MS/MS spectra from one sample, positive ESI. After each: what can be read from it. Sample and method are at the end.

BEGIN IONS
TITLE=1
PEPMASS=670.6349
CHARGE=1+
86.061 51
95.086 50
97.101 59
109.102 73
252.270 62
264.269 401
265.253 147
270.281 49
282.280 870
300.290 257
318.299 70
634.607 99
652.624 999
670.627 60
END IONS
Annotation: The ion is C41H84NO5+. Eluted at 769 s.

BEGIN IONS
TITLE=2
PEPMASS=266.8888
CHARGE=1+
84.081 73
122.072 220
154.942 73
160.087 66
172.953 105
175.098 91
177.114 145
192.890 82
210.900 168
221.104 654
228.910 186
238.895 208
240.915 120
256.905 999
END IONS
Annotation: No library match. No formula scored well. Losses from the precursor: CO to 238.895. Eluted at 24 s.

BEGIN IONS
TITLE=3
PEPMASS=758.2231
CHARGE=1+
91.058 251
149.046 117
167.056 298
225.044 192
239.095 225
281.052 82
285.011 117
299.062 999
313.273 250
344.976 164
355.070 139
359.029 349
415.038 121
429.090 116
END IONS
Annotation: Reads as siloxane background ion. Estimated probability 0.95. Eluted at 651 s.

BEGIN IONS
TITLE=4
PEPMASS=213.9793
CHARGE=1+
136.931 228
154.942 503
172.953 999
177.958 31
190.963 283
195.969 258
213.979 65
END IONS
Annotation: Reads as inorganic or metal-containing ion. Estimated probability 0.80. Eluted at 25 s.

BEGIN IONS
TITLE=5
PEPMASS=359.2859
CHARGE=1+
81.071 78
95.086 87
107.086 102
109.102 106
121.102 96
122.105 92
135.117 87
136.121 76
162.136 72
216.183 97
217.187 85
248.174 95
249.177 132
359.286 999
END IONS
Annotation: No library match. No formula scored well. By mass alone: 135.117 C10H15+, 121.102 C9H13+, 109.102 C8H13+, 107.086 C8H11+, 95.086 C7H11+, 81.071 C6H9+. Eluted at 537 s.

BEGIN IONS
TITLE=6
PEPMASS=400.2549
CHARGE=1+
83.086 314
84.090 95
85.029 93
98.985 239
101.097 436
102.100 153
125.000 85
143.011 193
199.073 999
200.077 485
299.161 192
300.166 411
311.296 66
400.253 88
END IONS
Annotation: [M+H]+ of C18H39O7P, probably Tri(butoxyethyl)phosphate, CCCCOCCOP(=O)(OCCOCCCC)OCCOCCCC. What was isolated is the M+1 isotope of that ion. Estimated probability 0.85. Eluted at 581 s.

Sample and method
Species: Mus musculus
Instrument: Q Exactive
This injection: health: healthy; method: C18 reverse phase, positive ESI, Q Exactive; time: day 96; extract: methanol-water (4:1); material: feces; treatment: iron-enriched diet (0.6% Fe)
Data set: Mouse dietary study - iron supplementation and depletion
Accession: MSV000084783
